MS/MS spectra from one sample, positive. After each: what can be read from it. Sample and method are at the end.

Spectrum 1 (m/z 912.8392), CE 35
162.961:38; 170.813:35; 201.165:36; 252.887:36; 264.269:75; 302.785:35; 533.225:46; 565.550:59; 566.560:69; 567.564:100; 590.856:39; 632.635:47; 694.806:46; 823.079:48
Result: Ion formula C59H110NO5+; adduct and structure open. A better scan would help confirm this. It comes off at 808 s.

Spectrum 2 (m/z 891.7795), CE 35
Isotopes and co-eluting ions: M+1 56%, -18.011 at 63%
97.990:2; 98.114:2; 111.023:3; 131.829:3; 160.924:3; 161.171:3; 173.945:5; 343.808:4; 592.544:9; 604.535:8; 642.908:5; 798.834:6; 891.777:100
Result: Tentative composition C57H104NaO5+. Another ion of the same compound would help confirm this. It comes off at 810 s.

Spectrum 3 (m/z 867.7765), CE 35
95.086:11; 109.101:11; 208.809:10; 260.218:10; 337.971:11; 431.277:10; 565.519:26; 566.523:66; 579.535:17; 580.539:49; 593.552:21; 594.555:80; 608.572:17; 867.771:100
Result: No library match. Formula: undetermined. Small ions: 109.101 C8H13+, 95.086 C7H11+. It comes off at 812 s.

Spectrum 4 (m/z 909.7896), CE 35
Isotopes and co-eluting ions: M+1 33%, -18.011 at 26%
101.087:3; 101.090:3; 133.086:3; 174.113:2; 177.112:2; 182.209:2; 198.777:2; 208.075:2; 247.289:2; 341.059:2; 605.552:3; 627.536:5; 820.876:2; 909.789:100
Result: Ion formula C57H106NaO6+; adduct and structure open. A better scan would help confirm this. It comes off at 811 s.

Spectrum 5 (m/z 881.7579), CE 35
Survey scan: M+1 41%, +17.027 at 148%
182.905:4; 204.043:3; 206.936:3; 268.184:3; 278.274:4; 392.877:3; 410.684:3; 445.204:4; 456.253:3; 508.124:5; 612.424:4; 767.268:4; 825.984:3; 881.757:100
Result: Ion formula C55H102NaO6+; adduct and structure open. A better scan would help confirm this. It comes off at 815 s.

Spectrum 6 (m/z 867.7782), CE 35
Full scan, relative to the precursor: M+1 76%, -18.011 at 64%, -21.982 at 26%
95.086:1 C7H11+; 144.088:1; 264.031:1; 264.728:1; 267.852:1; 375.927:1; 565.519:2; 566.525:3; 579.534:1; 580.540:1; 593.552:1 C38H73O4+; 594.557:3; 608.569:1; 867.779:100 precursor
Result: Tentative composition C55H104NaO5+. It comes off at 816 s.

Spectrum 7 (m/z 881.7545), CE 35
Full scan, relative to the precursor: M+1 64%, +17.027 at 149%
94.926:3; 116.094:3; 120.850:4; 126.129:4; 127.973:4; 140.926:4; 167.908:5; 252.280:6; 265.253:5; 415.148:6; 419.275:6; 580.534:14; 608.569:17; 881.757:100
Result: Ion formula C55H102NaO6+; adduct and structure open. A better scan would help confirm this. It comes off at 811 s.

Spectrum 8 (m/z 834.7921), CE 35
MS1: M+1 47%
89.060:4; 95.085:7 C7H11+; 97.101:2; 109.101:4 C8H13+; 121.101:2; 123.117:3; 133.086:4; 135.117:3; 177.112:3; 240.269:6 C16H34N+; 265.253:3; 549.489:22 C35H65O4+; 551.505:6 C35H67O4+; 577.520:100 C37H69O4+
Result: Tentative composition C53H104NO5+. It comes off at 810 s.

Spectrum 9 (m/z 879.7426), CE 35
95.086:18 C7H11+; 97.101:10 C7H13+; 109.101:10 C8H13+; 123.117:6 C9H15+; 133.086:28; 177.113:9; 257.846:7; 577.520:42 C37H69O4+; 578.523:94; 579.534:53; 580.539:100; 605.550:39; 606.554:88; 879.742:28 precursor
Result: Ion formula C55H100NaO6+; adduct and structure open. Likely class: Glycerolipids. Another ion of the same compound would help confirm this. The spectrum may be mixed. It comes off at 811 s.

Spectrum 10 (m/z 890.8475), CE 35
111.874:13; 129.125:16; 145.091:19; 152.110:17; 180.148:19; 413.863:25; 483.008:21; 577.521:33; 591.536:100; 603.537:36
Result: Tentative composition C57H110NO5+. It comes off at 809 s.

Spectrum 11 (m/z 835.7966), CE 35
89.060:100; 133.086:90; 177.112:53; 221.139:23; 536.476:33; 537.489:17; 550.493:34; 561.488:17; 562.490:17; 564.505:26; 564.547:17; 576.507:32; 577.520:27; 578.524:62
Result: Tentative composition C53H104NO5+. The spectrum may be mixed. It comes off at 808 s.

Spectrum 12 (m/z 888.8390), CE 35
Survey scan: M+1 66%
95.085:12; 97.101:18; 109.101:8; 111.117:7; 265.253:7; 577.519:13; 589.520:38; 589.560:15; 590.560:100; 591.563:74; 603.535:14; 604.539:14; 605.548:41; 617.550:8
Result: Tentative composition C57H110NO5+. It comes off at 815 s.

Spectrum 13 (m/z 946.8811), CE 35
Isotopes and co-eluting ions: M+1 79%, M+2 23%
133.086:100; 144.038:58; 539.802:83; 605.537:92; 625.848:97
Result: Tentative composition C60H116NO6+. It comes off at 811 s.

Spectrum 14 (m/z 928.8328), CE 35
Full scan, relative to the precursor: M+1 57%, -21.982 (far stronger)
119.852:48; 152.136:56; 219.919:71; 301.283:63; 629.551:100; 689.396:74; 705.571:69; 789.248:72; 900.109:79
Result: Tentative composition C59H110NO6+. It comes off at 809 s.

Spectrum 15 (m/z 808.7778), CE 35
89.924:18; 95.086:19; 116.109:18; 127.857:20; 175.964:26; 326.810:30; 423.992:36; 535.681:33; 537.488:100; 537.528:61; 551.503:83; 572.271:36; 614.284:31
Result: Tentative composition C51H102NO5+. A better scan would help confirm this. It comes off at 814 s.

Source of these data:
Source: Homo sapiens
MS platform: Obitrap ID-X Tribrid
Time: 2-10 days (fresh, pre-placement)
Clinical group: deceased body donor
Decomposition stage: Fresh
Material: tibial bone
Method: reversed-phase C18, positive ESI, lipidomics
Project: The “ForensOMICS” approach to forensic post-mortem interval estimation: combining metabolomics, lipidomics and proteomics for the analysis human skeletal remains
